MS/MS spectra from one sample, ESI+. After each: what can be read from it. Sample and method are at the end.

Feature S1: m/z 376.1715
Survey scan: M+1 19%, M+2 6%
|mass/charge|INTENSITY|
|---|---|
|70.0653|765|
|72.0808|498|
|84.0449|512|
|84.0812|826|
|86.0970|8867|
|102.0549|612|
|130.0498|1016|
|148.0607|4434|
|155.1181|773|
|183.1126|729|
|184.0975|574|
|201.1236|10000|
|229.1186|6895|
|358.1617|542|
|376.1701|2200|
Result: Tentatively Asp-Leu-Glu, CC(C)CC(NC(=O)C(N)CC(=O)O)C(=O)NC(CCC(=O)O)C(=O)O or a related isomer (C15H25N3O8, [M+H]+). tR 246 s. Collision energy 30.
Peak formulas, by exact mass: 70.0653 C4H8N+; 72.0808 C4H10N+; 84.0449 C4H6NO+; 84.0812 C5H10N+; 86.0970 C5H12N+; 102.0549 C4H8NO2+; 130.0498 C5H8NO3+; 148.0607 C5H10NO4+; 155.1181 C8H15N2O+; 183.1126 C9H15N2O2+ (loss of C6H11NO6); 184.0975 C9H14NO3+ (loss of C6H12N2O5); 201.1236 C9H17N2O3+ (loss of C6H9NO5); 229.1186 C10H17N2O4+ (loss of C5H9NO4); 358.1617 C15H24N3O7+ (loss of H2O); 376.1701 C15H26N3O8+ precursor
Structure candidates for C15H25N3O8 [M+H]+, most likely first: Asp-Ile-Glu, CCC(C)C(NC(=O)C(N)CC(=O)O)C(=O)NC(CCC(=O)O)C(=O)O 0.11; Asp-Leu-Glu, CC(C)CC(NC(=O)C(N)CC(=O)O)C(=O)NC(CCC(=O)O)C(=O)O 0.09; CC(C)CC(NC(=O)CC(N)C(=O)O)C(=O)NC(CCC(=O)O)C(=O)O (in silico) 0.04; none of these 0.76

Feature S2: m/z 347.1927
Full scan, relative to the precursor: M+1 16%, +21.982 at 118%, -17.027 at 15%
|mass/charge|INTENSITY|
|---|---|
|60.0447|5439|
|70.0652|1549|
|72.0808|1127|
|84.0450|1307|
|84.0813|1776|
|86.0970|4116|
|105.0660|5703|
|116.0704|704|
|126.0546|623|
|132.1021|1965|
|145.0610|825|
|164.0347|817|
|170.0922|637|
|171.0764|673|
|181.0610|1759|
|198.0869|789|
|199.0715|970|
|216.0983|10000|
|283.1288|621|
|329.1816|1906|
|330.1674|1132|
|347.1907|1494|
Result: Tentatively Ser-Gln-Ile, CCC(C)C(NC(=O)C(CCC(N)=O)NC(=O)C(N)CO)C(=O)O or a related isomer (C14H26N4O6, [M+H]+). Class: Carboxylic acids and derivatives. tR 249 s. Collision energy 30.
Peak formulas, by exact mass: 60.0447 C2H6NO+; 70.0652 C4H8N+; 72.0808 C4H10N+; 84.0450 C4H6NO+; 84.0813 C5H10N+; 86.0970 C5H12N+; 105.0660 C3H9N2O2+; 116.0704 C5H10NO2+; 126.0546 C6H8NO2+; 132.1021 C6H14NO2+; 145.0610 C5H9N2O3+; 164.0347 C8H6NO3+ (loss of C6H21N3O3); 170.0922 C7H12N3O2+ (loss of C7H15NO4); 171.0764 C7H11N2O3+ (loss of C7H16N2O3); 181.0610 C8H9N2O3+ (loss of C6H18N2O3); 198.0869 C8H12N3O3+ (loss of C6H15NO3); 199.0715 C8H11N2O4+ (loss of C6H16N2O2); 216.0983 C8H14N3O4+ (loss of C6H13NO2); 283.1288 C13H19N2O5+ (loss of CH8N2O); 329.1816 C14H25N4O5+ (loss of H2O); 330.1674 C14H24N3O6+ (loss of NH3); 347.1907 C14H27N4O6+ precursor
Structure candidates for C14H26N4O6 [M+H]+, most likely first: Ser-Gln-Ile, CCC(C)C(NC(=O)C(CCC(N)=O)NC(=O)C(N)CO)C(=O)O 0.13; Ser-Gln-Leu, CC(C)CC(NC(=O)C(CCC(N)=O)NC(=O)C(N)CO)C(=O)O 0.10; none of these 0.77

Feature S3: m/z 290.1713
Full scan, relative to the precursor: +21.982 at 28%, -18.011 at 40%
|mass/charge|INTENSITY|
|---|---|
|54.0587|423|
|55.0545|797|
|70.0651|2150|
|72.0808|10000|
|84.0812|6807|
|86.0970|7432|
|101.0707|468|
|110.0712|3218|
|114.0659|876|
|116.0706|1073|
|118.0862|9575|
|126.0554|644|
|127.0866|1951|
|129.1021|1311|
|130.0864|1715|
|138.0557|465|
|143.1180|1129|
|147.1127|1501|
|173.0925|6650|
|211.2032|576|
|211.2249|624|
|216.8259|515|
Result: Ion formula probably C12H24N3O5+. Class: Carboxylic acids and derivatives. tR 250 s. Collision energy 30.
Peak formulas, by exact mass: 55.0545 C4H7+; 70.0651 C4H8N+; 72.0808 C4H10N+; 84.0812 C5H10N+; 86.0970 C5H12N+; 101.0707 C4H9N2O+ (loss of C8H15NO4); 110.0712 C5H8N3+ (loss of C7H16O5); 114.0659 C4H8N3O+ (loss of C8H16O4); 116.0706 C5H10NO2+ (loss of C7H14N2O3); 118.0862 C5H12NO2+ (loss of C7H12N2O3); 126.0554 C6H8NO2+ (loss of C6H16N2O3); 127.0866 C6H11N2O+ (loss of C6H13NO4); 129.1021 C6H13N2O+ (loss of C6H11NO4); 130.0864 C6H12NO2+ (loss of C6H12N2O3); 138.0557 C7H8NO2+ (loss of C5H16N2O3); 143.1180 C7H15N2O+ (loss of C5H9NO4); 147.1127 C6H15N2O2+ (loss of C6H9NO3); 173.0925 C7H13N2O3+ (loss of C5H11NO2)
Structure candidates for C12H23N3O5 [M+H]+, most likely first: Thr-Ala-Val, CC(NC(=O)C(N)C(C)O)C(=O)NC(C(=O)O)C(C)C 0.24; Ala-Thr-Val, CC(N)C(=O)NC(C(=O)NC(C(=O)O)C(C)C)C(C)O 0.06; Val-Ala-Thr, CC(NC(=O)C(N)C(C)C)C(=O)NC(C(=O)O)C(C)O 0.04; none of these 0.66

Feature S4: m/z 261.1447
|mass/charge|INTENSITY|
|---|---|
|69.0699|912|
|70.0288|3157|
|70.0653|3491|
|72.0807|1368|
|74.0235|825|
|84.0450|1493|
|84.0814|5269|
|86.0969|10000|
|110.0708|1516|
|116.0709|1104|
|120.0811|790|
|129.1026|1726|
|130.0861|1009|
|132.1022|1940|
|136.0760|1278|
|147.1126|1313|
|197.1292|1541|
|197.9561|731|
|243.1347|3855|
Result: Tentatively gamma-Glutamylleucine, CC(C)CC(NC(=O)CCC(N)C(=O)O)C(=O)O or a related isomer (C11H20N2O5, [M+H]+). The spectrum may be mixed. tR 250 s. Collision energy 30.
Peak formulas, by exact mass: 69.0699 C5H9+ (loss of C6H12N2O5); 70.0288 C3H4NO+ (loss of C8H17NO4); 70.0653 C4H8N+ (loss of C7H13NO5); 72.0807 C4H10N+ (loss of C7H11NO5); 74.0235 C2H4NO2+ (loss of C9H17NO3); 84.0450 C4H6NO+ (loss of C7H15NO4); 84.0814 C5H10N+ (loss of C6H11NO5); 86.0969 C5H12N+ (loss of C6H9NO5); 116.0709 C5H10NO2+ (loss of C6H11NO3); 120.0811 C8H10N+ (loss of C3H11NO5); 129.1026 C6H13N2O+ (loss of C5H8O4); 130.0861 C6H12NO2+ (loss of C5H9NO3); 132.1022 C6H14NO2+ (loss of C5H7NO3); 136.0760 C8H10NO+ (loss of C3H11NO4); 147.1126 C6H15N2O2+ (loss of C5H6O3); 197.1292 C10H17N2O2+ (loss of CH2O2 + H2O); 243.1347 C11H19N2O4+ (loss of H2O)
Structure candidates for C11H20N2O5 [M+H]+, most likely first: gamma-Glutamylleucine, CC(C)CC(NC(=O)CCC(N)C(=O)O)C(=O)O 0.09; gamma-Glu-Ile, CCC(C)C(NC(=O)CCC(N)C(=O)O)C(=O)O 0.08; none of these 0.83

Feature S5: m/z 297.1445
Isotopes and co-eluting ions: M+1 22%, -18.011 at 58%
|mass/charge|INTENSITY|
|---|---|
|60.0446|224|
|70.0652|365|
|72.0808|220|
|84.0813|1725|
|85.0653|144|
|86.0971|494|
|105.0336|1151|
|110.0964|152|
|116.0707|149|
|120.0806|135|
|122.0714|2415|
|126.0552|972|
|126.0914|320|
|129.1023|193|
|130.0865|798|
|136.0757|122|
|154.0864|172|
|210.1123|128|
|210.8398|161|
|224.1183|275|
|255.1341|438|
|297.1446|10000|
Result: Likely formula C14H20N2O5 ([M+H]+, ion C14H21N2O5+). tR 252 s. Collision energy 30.
Peak formulas, by exact mass: 60.0446 C2H6NO+; 70.0652 C4H8N+; 72.0808 C4H10N+; 84.0813 C5H10N+; 85.0653 C5H9O+; 86.0971 C5H12N+; 105.0336 C7H5O+ (loss of C7H16N2O4); 110.0964 C7H12N+ (loss of C7H9NO5); 116.0707 C5H10NO2+ (loss of C9H11NO3); 120.0806 C8H10N+ (loss of C6H11NO5); 126.0552 C6H8NO2+ (loss of C8H13NO3); 126.0914 C7H12NO+ (loss of C7H9NO4); 129.1023 C6H13N2O+ (loss of C8H8O4); 130.0865 C6H12NO2+ (loss of C8H9NO3); 136.0757 C8H10NO+ (loss of C6H11NO4); 154.0864 C8H12NO2+ (loss of C6H9NO3); 210.1123 C11H16NO3+ (loss of C3H5NO2); 255.1341 C12H19N2O4+ (loss of C2H2O); 297.1446 C14H21N2O5+ precursor

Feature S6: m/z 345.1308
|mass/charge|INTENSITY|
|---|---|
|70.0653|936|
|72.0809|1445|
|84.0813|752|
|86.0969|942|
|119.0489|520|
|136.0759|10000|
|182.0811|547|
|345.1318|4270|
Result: By mass alone: 136.0759 C8H10NO+, 119.0489 C8H7O+, 86.0969 C5H12N+, 84.0813 C5H10N+, 72.0809 C4H10N+, 70.0653 C4H8N+. The spectrum may be mixed. tR 253 s. Collision energy 30.

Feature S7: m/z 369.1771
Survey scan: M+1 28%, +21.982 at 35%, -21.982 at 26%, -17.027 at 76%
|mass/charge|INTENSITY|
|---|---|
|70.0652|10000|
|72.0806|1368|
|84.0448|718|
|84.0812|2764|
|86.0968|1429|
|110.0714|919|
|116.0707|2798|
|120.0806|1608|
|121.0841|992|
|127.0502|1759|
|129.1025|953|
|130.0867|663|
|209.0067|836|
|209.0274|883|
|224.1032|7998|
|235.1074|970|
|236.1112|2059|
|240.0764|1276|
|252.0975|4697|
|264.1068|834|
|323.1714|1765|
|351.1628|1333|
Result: Likely formula C16H24N4O6 ([M+H]+, ion C16H25N4O6+). Class: Carboxylic acids and derivatives. tR 253 s. Collision energy 30.
Peak formulas, by exact mass: 70.0652 C4H8N+; 72.0806 C4H10N+; 84.0448 C4H6NO+; 84.0812 C5H10N+; 86.0968 C5H12N+; 110.0714 C5H8N3+; 116.0707 C5H10NO2+; 120.0806 C8H10N+; 127.0502 C5H7N2O2+; 129.1025 C6H13N2O+; 130.0867 C6H12NO2+; 224.1032 C10H14N3O3+ (loss of C6H11NO3); 235.1074 C12H15N2O3+ (loss of C4H10N2O3); 240.0764 C13H10N3O2+ (loss of C3H15NO4); 252.0975 C11H14N3O4+ (loss of C5H11NO2); 323.1714 C15H23N4O4+ (loss of CH2O2)

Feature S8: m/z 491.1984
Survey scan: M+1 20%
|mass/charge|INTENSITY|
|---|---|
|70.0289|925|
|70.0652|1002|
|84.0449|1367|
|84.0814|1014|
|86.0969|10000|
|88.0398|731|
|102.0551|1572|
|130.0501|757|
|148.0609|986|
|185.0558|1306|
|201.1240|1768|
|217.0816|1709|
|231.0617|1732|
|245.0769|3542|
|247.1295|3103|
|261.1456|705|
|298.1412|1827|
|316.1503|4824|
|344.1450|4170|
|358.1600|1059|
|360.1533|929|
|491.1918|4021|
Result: Likely formula C19H30N4O11 ([M+H]+, ion C19H31N4O11+). tR 255 s. Collision energy 30.
Peak formulas, by exact mass: 70.0289 C3H4NO+; 70.0652 C4H8N+; 84.0449 C4H6NO+; 84.0814 C5H10N+; 86.0969 C5H12N+; 88.0398 C3H6NO2+; 102.0551 C4H8NO2+; 130.0501 C5H8NO3+; 148.0609 C5H10NO4+; 185.0558 C7H9N2O4+; 201.1240 C9H17N2O3+; 217.0816 C8H13N2O5+; 231.0617 C8H11N2O6+; 245.0769 C9H13N2O6+; 247.1295 C10H19N2O5+; 261.1456 C11H21N2O5+; 298.1412 C15H22O6+•; 316.1503 C13H22N3O6+ (loss of C6H9NO5); 344.1450 C14H22N3O7+ (loss of C5H9NO4)
Structure candidates for C19H30N4O11 [M+H]+, most likely first: CC(C)CC(NC(=O)C(CC(=O)O)NC(=O)C(N)CC(=O)O)C(=O)NC(CCC(=O)O)C(=O)O (in silico) 0.07; Asp-Leu-Glu-Asp, CC(C)CC(NC(=O)C(N)CC(=O)O)C(=O)NC(CCC(=O)O)C(=O)NC(CC(=O)O)C(=O)O 0.03; none of these 0.90

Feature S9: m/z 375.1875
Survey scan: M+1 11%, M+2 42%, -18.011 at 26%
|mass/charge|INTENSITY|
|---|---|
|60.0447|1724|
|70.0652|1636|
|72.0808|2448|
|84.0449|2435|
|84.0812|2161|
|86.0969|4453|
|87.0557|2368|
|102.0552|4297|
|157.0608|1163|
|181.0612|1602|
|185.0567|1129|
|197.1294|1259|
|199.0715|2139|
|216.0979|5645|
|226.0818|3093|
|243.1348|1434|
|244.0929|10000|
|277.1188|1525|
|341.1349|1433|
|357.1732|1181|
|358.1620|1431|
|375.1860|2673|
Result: Tentatively Asn-Glu-Ile, CCC(C)C(NC(=O)C(CCC(=O)O)NC(=O)C(N)CC(N)=O)C(=O)O or a related isomer (C15H26N4O7, [M+H]+). tR 257 s. Collision energy 30.
Peak formulas, by exact mass: 60.0447 C2H6NO+; 70.0652 C4H8N+; 72.0808 C4H10N+; 84.0449 C4H6NO+; 84.0812 C5H10N+; 86.0969 C5H12N+; 87.0557 C3H7N2O+; 102.0552 C4H8NO2+; 157.0608 C6H9N2O3+; 181.0612 C8H9N2O3+ (loss of C7H18N2O4); 185.0567 C7H9N2O4+ (loss of C8H18N2O3); 197.1294 C10H17N2O2+ (loss of C5H10N2O5); 199.0715 C8H11N2O4+ (loss of C7H16N2O3); 216.0979 C8H14N3O4+ (loss of C7H13NO3); 226.0818 C9H12N3O4+ (loss of C6H15NO3); 243.1348 C11H19N2O4+ (loss of C4H8N2O3); 244.0929 C9H14N3O5+ (loss of C6H13NO2); 277.1188 C14H17N2O4+ (loss of CH10N2O3); 358.1620 C15H24N3O7+ (loss of NH3); 375.1860 C15H27N4O7+ precursor
Structure candidates for C15H26N4O7 [M+H]+, most likely first: Asn-Glu-Ile, CCC(C)C(NC(=O)C(CCC(=O)O)NC(=O)C(N)CC(N)=O)C(=O)O 0.34; Asn-Glu-Leu, CC(C)CC(NC(=O)C(CCC(=O)O)NC(=O)C(N)CC(N)=O)C(=O)O 0.03; none of these 0.63

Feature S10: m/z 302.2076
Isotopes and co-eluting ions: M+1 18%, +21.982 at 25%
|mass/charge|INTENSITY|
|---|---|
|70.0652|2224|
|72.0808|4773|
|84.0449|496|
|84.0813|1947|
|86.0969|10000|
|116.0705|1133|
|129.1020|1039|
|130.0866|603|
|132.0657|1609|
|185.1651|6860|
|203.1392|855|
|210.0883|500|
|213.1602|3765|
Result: Tentatively Ile-Val-Ala, CCC(C)C(N)C(=O)NC(C(=O)NC(C)C(=O)O)C(C)C or a related isomer (C14H27N3O4, [M+H]+). tR 257 s. Collision energy 30.
Peak formulas, by exact mass: 70.0652 C4H8N+; 72.0808 C4H10N+; 84.0449 C4H6NO+; 84.0813 C5H10N+; 86.0969 C5H12N+; 116.0705 C5H10NO2+ (loss of C9H18N2O2); 129.1020 C6H13N2O+ (loss of C8H15NO3); 130.0866 C6H12NO2+ (loss of C8H16N2O2); 132.0657 C5H10NO3+ (loss of C9H18N2O); 185.1651 C10H21N2O+ (loss of C4H7NO3); 203.1392 C9H19N2O3+ (loss of C5H9NO); 213.1602 C11H21N2O2+ (loss of C3H7NO2)
Structure candidates for C14H27N3O4 [M+H]+, most likely first: Ile-Val-Ala, CCC(C)C(N)C(=O)NC(C(=O)NC(C)C(=O)O)C(C)C 0.24; Val-Ile-Ala, CCC(C)C(NC(=O)C(N)C(C)C)C(=O)NC(C)C(=O)O 0.04; Leu-Val-Ala, CC(C)CC(N)C(=O)NC(C(=O)NC(C)C(=O)O)C(C)C 0.03; none of these 0.69

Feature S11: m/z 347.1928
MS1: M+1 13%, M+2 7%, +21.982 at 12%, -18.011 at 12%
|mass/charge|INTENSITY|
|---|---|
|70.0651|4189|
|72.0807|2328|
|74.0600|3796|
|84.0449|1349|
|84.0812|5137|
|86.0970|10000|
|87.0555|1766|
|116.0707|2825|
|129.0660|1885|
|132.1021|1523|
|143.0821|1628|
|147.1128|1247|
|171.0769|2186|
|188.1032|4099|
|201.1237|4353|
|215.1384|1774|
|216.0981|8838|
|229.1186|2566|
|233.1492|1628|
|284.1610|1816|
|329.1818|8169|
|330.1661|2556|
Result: Likely formula C14H26N4O6 ([M+H]+, ion C14H27N4O6+). Class: Carboxylic acids and derivatives. A better scan would help confirm this. tR 260 s. Collision energy 30.
Peak formulas, by exact mass: 70.0651 C4H8N+; 72.0807 C4H10N+; 74.0600 C3H8NO+; 84.0449 C4H6NO+; 84.0812 C5H10N+; 86.0970 C5H12N+; 87.0555 C3H7N2O+; 116.0707 C5H10NO2+; 129.0660 C5H9N2O2+; 132.1021 C6H14NO2+; 143.0821 C6H11N2O2+; 147.1128 C6H15N2O2+; 171.0769 C7H11N2O3+ (loss of C7H16N2O3); 188.1032 C7H14N3O3+ (loss of C7H13NO3); 201.1237 C9H17N2O3+ (loss of C5H10N2O3); 215.1384 C10H19N2O3+ (loss of C4H8N2O3); 216.0981 C8H14N3O4+ (loss of C6H13NO2); 229.1186 C10H17N2O4+ (loss of C4H10N2O2); 233.1492 C10H21N2O4+ (loss of C4H6N2O2); 284.1610 C13H22N3O4+ (loss of CH5NO2); 329.1818 C14H25N4O5+ (loss of H2O); 330.1661 C14H24N3O6+ (loss of NH3)

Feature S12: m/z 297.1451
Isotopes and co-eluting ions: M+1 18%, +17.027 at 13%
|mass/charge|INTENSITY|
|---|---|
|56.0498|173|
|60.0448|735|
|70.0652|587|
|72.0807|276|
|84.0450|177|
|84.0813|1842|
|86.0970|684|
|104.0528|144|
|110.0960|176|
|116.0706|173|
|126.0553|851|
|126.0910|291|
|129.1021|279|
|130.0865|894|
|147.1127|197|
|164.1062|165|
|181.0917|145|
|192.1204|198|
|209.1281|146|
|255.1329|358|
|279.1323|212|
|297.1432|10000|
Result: Likely formula C14H20N2O5 ([M+H]+, ion C14H21N2O5+). tR 260 s. Collision energy 30.
Peak formulas, by exact mass: 56.0498 C3H6N+; 60.0448 C2H6NO+; 70.0652 C4H8N+; 72.0807 C4H10N+; 84.0450 C4H6NO+; 84.0813 C5H10N+; 86.0970 C5H12N+; 110.0960 C7H12N+ (loss of C7H9NO5); 116.0706 C5H10NO2+ (loss of C9H11NO3); 126.0553 C6H8NO2+ (loss of C8H13NO3); 126.0910 C7H12NO+ (loss of C7H9NO4); 129.1021 C6H13N2O+ (loss of C8H8O4); 130.0865 C6H12NO2+ (loss of C8H9NO3); 147.1127 C6H15N2O2+ (loss of C8H6O3); 164.1062 C10H14NO+ (loss of C4H7NO4); 209.1281 C11H17N2O2+ (loss of C3H4O3); 297.1432 C14H21N2O5+ precursor
Structure candidates, most likely first: CC(=O)NC(CCCCn1ccc(=O)c(O)c1C)C(=O)O as [M+H]+ (in silico) 0.07; CC(=O)NC(CCCC[n+]1cc(O)cc(CO)c1)C(=O)O as [M]+ 0.06; CC(=O)NC(CCCCn1cc(O)c(=O)cc1C)C(=O)O as [M+H]+ (in silico) 0.05; none of these 0.82

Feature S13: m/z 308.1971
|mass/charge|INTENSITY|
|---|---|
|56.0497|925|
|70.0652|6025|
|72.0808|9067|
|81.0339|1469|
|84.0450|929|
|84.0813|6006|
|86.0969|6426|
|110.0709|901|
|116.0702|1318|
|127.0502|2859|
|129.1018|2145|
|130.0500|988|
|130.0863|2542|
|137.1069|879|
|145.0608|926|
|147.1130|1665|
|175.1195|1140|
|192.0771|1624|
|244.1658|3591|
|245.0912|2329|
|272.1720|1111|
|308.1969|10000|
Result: Ion formula probably C16H26N3O3+. The spectrum may be mixed. tR 261 s. Collision energy 30.
Peak formulas, by exact mass: 56.0497 C3H6N+; 70.0652 C4H8N+; 72.0808 C4H10N+; 81.0339 C5H5O+; 84.0450 C4H6NO+; 84.0813 C5H10N+; 86.0969 C5H12N+; 110.0709 C5H8N3+ (loss of C11H18O3); 116.0702 C5H10NO2+ (loss of C11H16N2O); 127.0502 C5H7N2O2+ (loss of C11H19NO); 129.1018 C6H13N2O+ (loss of C10H13NO2); 130.0500 C5H8NO3+ (loss of C11H18N2); 130.0863 C6H12NO2+ (loss of C10H14N2O); 137.1069 C8H13N2+ (loss of C8H13NO3); 145.0608 C5H9N2O3+ (loss of C11H17N); 147.1130 C6H15N2O2+ (loss of C10H11NO); 192.0771 C9H10N3O2+ (loss of C7H16O); 244.1658 C11H22N3O3+ (loss of C5H4); 308.1969 C16H26N3O3+ precursor

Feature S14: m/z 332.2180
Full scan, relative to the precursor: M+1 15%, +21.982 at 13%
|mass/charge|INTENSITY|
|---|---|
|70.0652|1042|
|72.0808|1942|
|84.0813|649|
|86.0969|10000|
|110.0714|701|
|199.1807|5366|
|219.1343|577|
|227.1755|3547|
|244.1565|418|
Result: Likely formula C15H29N3O5 ([M+H]+, ion C15H30N3O5+). Class: Polypeptides. tR 262 s. Collision energy 30.
Peak formulas, by exact mass: 70.0652 C4H8N+; 72.0808 C4H10N+; 84.0813 C5H10N+; 86.0969 C5H12N+; 110.0714 C5H8N3+; 199.1807 C11H23N2O+ (loss of C4H7NO4); 219.1343 C9H19N2O4+ (loss of C6H11NO); 227.1755 C12H23N2O2+ (loss of C3H7NO3)
Structure candidates for C15H29N3O5 [M+H]+, most likely first: Ile-Ile-Ser, CCC(C)C(N)C(=O)NC(C(=O)NC(CO)C(=O)O)C(C)CC 0.09; Ile-Leu-Ser, CCC(C)C(N)C(=O)NC(CC(C)C)C(=O)NC(CO)C(=O)O 0.08; Leu-Ile-Ser, CCC(C)C(NC(=O)C(N)CC(C)C)C(=O)NC(CO)C(=O)O 0.07; Leu-Leu-Ser, CC(C)CC(N)C(=O)NC(CC(C)C)C(=O)NC(CO)C(=O)O 0.05; none of these 0.71

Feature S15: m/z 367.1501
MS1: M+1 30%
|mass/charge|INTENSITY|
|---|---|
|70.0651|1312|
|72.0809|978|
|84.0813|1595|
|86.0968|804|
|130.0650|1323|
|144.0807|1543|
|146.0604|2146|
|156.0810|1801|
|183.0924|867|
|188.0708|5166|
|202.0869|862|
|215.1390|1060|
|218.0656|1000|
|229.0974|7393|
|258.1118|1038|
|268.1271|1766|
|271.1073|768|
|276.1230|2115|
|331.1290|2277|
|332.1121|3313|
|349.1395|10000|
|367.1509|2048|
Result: Likely 1-beta-D-Glucopyranosyl-L-tryptophan, NC(Cc1cn(C2OC(CO)C(O)C(O)C2O)c2ccccc12)C(=O)O or a close isomer (C17H22N2O7, [M+H]+). tR 262 s. Collision energy 30.
Peak formulas, by exact mass: 70.0651 C4H8N+; 72.0809 C4H10N+; 84.0813 C5H10N+; 86.0968 C5H12N+; 130.0650 C9H8N+; 144.0807 C10H10N+; 146.0604 C9H8NO+; 156.0810 C11H10N+; 183.0924 C12H11N2+ (loss of C5H12O7); 188.0708 C11H10NO2+ (loss of C6H13NO5); 202.0869 C12H12NO2+ (loss of C5H11NO5); 215.1390 C10H19N2O3+ (loss of C7H4O4); 218.0656 C8H12NO6+ (loss of C9H11NO); 229.0974 C13H13N2O2+ (loss of C4H10O5); 258.1118 C15H16NO3+ (loss of C2H7NO4); 271.1073 C15H15N2O3+ (loss of C2H8O4); 276.1230 C15H18NO4+ (loss of C2H5NO3); 331.1290 C17H19N2O5+ (loss of 2 H2O); 349.1395 C17H21N2O6+ (loss of H2O); 367.1509 C17H23N2O7+ precursor
Structure candidates for C17H22N2O7 [M+H]+, most likely first: Tryptophan 2-C-mannoside, NC(Cc1c(C2OC(CO)C(O)C(O)C2O)[nH]c2ccccc12)C(=O)O 0.30; 1-beta-D-Glucopyranosyl-L-tryptophan, NC(Cc1cn(C2OC(CO)C(O)C(O)C2O)c2ccccc12)C(=O)O 0.22; O=C(O)C1Cc2c([nH]c3ccccc23)C(C(O)C(O)C(O)C(O)CO)N1 0.03; none of these 0.45

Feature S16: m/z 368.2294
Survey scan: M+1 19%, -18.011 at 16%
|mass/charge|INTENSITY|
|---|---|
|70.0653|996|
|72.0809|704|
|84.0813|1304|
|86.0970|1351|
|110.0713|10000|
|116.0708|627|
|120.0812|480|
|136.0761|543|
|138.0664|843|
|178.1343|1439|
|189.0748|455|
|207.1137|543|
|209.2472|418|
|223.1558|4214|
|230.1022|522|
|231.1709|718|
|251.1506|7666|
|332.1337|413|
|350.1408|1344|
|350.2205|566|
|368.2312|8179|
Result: Tentatively CC(C)CC(NC(=O)C(N)Cc1cnc[nH]1)C(=O)NC(C(=O)O)C(C)C or a related isomer (C17H29N5O4, [M+H]+). tR 265 s. Collision energy 30.
Peak formulas, by exact mass: 70.0653 C4H8N+; 72.0809 C4H10N+; 84.0813 C5H10N+; 86.0970 C5H12N+; 110.0713 C5H8N3+; 116.0708 C5H10NO2+; 120.0812 C8H10N+; 136.0761 C8H10NO+; 138.0664 C6H8N3O+; 178.1343 C10H16N3+ (loss of C7H14N2O4); 207.1137 C11H15N2O2+ (loss of C6H15N3O2); 223.1558 C11H19N4O+ (loss of C6H11NO3); 231.1709 C11H23N2O3+ (loss of C6H7N3O); 251.1506 C12H19N4O2+ (loss of C5H11NO2); 368.2312 C17H30N5O4+ precursor

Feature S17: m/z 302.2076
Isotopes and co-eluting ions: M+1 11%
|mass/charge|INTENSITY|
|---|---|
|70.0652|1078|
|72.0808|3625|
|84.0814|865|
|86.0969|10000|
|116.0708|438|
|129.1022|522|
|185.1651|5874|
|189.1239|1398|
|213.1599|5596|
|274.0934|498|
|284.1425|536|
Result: Tentatively Ile-Val-Ala, CCC(C)C(N)C(=O)NC(C(=O)NC(C)C(=O)O)C(C)C or a related isomer (C14H27N3O4, [M+H]+). tR 268 s. Collision energy 30.
Peak formulas, by exact mass: 70.0652 C4H8N+; 72.0808 C4H10N+; 84.0814 C5H10N+; 86.0969 C5H12N+; 116.0708 C5H10NO2+ (loss of C9H18N2O2); 129.1022 C6H13N2O+ (loss of C8H15NO3); 185.1651 C10H21N2O+ (loss of C4H7NO3); 189.1239 C8H17N2O3+ (loss of C6H11NO); 213.1599 C11H21N2O2+ (loss of C3H7NO2)
Structure candidates for C14H27N3O4 [M+H]+, most likely first: Ile-Val-Ala, CCC(C)C(N)C(=O)NC(C(=O)NC(C)C(=O)O)C(C)C 0.24; Val-Ile-Ala, CCC(C)C(NC(=O)C(N)C(C)C)C(=O)NC(C)C(=O)O 0.04; Leu-Val-Ala, CC(C)CC(N)C(=O)NC(C(=O)NC(C)C(=O)O)C(C)C 0.03; none of these 0.69

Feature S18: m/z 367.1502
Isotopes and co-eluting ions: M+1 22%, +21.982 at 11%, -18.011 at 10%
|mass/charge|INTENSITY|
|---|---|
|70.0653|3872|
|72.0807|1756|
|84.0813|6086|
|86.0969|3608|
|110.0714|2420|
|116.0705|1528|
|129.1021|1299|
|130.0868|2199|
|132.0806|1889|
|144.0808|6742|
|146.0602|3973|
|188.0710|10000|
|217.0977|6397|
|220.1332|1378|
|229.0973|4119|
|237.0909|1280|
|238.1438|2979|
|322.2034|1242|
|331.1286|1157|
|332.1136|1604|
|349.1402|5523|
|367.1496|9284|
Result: Tentatively N-(1-Deoxy-1-fructosyl)tryptophan, O=C(O)C(Cc1c[nH]c2ccccc12)NCC1(O)OC(CO)C(O)C1O or a related isomer (C17H22N2O7, [M+H]+). tR 268 s. Collision energy 30.
Peak formulas, by exact mass: 70.0653 C4H8N+; 72.0807 C4H10N+; 84.0813 C5H10N+; 86.0969 C5H12N+; 116.0705 C5H10NO2+; 129.1021 C6H13N2O+; 130.0868 C6H12NO2+; 132.0806 C9H10N+; 144.0808 C10H10N+; 146.0602 C9H8NO+; 188.0710 C11H10NO2+ (loss of C6H13NO5); 217.0977 C12H13N2O2+ (loss of C5H10O5); 220.1332 C13H18NO2+ (loss of C4H5NO5); 229.0973 C13H13N2O2+ (loss of C4H10O5); 237.0909 C16H13O2+ (loss of CH10N2O5); 238.1438 C13H20NO3+ (loss of C4H3NO4); 331.1286 C17H19N2O5+ (loss of 2 H2O); 332.1136 C17H18NO6+ (loss of H2O + NH3); 349.1402 C17H21N2O6+ (loss of H2O); 367.1496 C17H23N2O7+ precursor
Structure candidates for C17H22N2O7 [M+H]+, most likely first: N-(1-Deoxy-1-fructosyl)tryptophan, O=C(O)C(Cc1c[nH]c2ccccc12)NCC1(O)OC(CO)C(O)C1O 0.18; none of these 0.82

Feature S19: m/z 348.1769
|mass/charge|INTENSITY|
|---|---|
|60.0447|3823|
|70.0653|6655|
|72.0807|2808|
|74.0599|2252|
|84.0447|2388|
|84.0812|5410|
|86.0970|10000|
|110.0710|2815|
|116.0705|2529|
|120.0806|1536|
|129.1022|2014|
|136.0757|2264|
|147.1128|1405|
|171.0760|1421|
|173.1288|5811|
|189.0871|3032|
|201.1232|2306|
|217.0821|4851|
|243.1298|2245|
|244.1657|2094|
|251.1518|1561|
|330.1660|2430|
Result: Tentatively Ser-Leu-Glu, CC(C)CC(NC(=O)C(N)CO)C(=O)NC(CCC(=O)O)C(=O)O or a related isomer (C14H25N3O7, [M+H]+). The spectrum may be mixed. tR 269 s. Collision energy 30.
Peak formulas, by exact mass: 60.0447 C2H6NO+; 70.0653 C4H8N+; 72.0807 C4H10N+; 74.0599 C3H8NO+; 84.0447 C4H6NO+; 84.0812 C5H10N+; 86.0970 C5H12N+; 110.0710 C5H8N3+; 116.0705 C5H10NO2+; 120.0806 C8H10N+; 129.1022 C6H13N2O+; 136.0757 C8H10NO+; 147.1128 C6H15N2O2+; 171.0760 C7H11N2O3+ (loss of C7H15NO4); 173.1288 C8H17N2O2+ (loss of C6H9NO5); 189.0871 C7H13N2O4+ (loss of C7H13NO3); 201.1232 C9H17N2O3+ (loss of C5H9NO4); 217.0821 C8H13N2O5+ (loss of C6H13NO2); 244.1657 C11H22N3O3+ (loss of C3H4O4); 330.1660 C14H24N3O6+ (loss of H2O)

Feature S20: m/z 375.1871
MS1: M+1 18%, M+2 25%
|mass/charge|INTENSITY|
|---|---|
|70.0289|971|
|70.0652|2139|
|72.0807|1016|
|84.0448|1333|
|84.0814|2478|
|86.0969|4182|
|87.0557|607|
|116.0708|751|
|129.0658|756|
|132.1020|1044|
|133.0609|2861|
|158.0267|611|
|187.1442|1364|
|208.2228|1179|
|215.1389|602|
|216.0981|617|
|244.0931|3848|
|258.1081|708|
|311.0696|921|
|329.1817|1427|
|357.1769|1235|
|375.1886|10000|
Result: Ion formula probably C15H27N4O7+. tR 271 s. Collision energy 30.
Peak formulas, by exact mass: 70.0289 C3H4NO+; 70.0652 C4H8N+; 72.0807 C4H10N+; 84.0448 C4H6NO+; 84.0814 C5H10N+; 86.0969 C5H12N+; 87.0557 C3H7N2O+; 116.0708 C5H10NO2+; 129.0658 C5H9N2O2+; 132.1020 C6H14NO2+; 133.0609 C4H9N2O3+; 187.1442 C9H19N2O2+ (loss of C6H8N2O5); 215.1389 C10H19N2O3+ (loss of C5H8N2O4); 216.0981 C8H14N3O4+ (loss of C7H13NO3); 244.0931 C9H14N3O5+ (loss of C6H13NO2); 258.1081 C10H16N3O5+ (loss of C5H11NO2); 329.1817 C14H25N4O5+ (loss of CH2O2); 357.1769 C15H25N4O6+ (loss of H2O); 375.1886 C15H27N4O7+ precursor
Structure candidates for C15H26N4O7 [M+H]+, most likely first: Gln-Asp-Ile, CCC(C)C(NC(=O)C(CC(=O)O)NC(=O)C(N)CCC(N)=O)C(=O)O 0.19; Asp-Gln-Ile, CCC(C)C(NC(=O)C(CCC(N)=O)NC(=O)C(N)CC(=O)O)C(=O)O 0.08; Gln-Asp-Leu, CC(C)CC(NC(=O)C(CC(=O)O)NC(=O)C(N)CCC(N)=O)C(=O)O 0.04; Glu-Ile-Asn, CCC(C)C(NC(=O)C(N)CCC(=O)O)C(=O)NC(CC(N)=O)C(=O)O 0.03; none of these 0.66

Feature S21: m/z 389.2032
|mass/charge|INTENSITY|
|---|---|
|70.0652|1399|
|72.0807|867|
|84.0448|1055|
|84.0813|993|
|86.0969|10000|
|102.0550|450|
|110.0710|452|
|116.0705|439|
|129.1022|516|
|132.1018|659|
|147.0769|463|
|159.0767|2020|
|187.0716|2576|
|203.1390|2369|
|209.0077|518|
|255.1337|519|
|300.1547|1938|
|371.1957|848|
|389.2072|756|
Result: By mass alone: 159.0767 C6H11N2O3+, 132.1018 C6H14NO2+, 129.1022 C6H13N2O+, 86.0969 C5H12N+, 84.0813 C5H10N+, 84.0448 C4H6NO+, 72.0807 C4H10N+, 70.0652 C4H8N+. tR 272 s. Collision energy 30.

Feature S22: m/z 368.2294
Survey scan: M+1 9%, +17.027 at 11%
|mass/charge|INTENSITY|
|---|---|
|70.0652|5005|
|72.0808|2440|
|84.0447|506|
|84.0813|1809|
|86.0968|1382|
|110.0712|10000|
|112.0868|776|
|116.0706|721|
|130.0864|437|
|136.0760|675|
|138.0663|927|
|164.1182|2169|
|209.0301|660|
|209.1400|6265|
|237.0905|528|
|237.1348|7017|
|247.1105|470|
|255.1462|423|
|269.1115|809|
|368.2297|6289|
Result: Likely formula C17H29N5O4 ([M+H]+, ion C17H30N5O4+). tR 281 s. Collision energy 30.
Peak formulas, by exact mass: 70.0652 C4H8N+; 72.0808 C4H10N+; 84.0447 C4H6NO+; 84.0813 C5H10N+; 86.0968 C5H12N+; 110.0712 C5H8N3+; 112.0868 C5H10N3+; 116.0706 C5H10NO2+; 130.0864 C6H12NO2+; 136.0760 C8H10NO+; 138.0663 C6H8N3O+; 164.1182 C9H14N3+; 209.1400 C10H17N4O+ (loss of C7H13NO3); 237.1348 C11H17N4O2+ (loss of C6H13NO2); 255.1462 C11H19N4O3+ (loss of C6H11NO); 368.2297 C17H30N5O4+ precursor
Structure candidates for C17H29N5O4 [M+H]+, most likely first: CCC(C)C(NC(=O)C(NC(=O)C(N)Cc1cnc[nH]1)C(C)C)C(=O)O 0.17; CC(C)CC(NC(=O)C(NC(=O)C(N)Cc1cnc[nH]1)C(C)C)C(=O)O 0.06; none of these 0.77

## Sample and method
Acquired on: Thermo Q Exactive Orbitrap
Run type: pooled QC
Sample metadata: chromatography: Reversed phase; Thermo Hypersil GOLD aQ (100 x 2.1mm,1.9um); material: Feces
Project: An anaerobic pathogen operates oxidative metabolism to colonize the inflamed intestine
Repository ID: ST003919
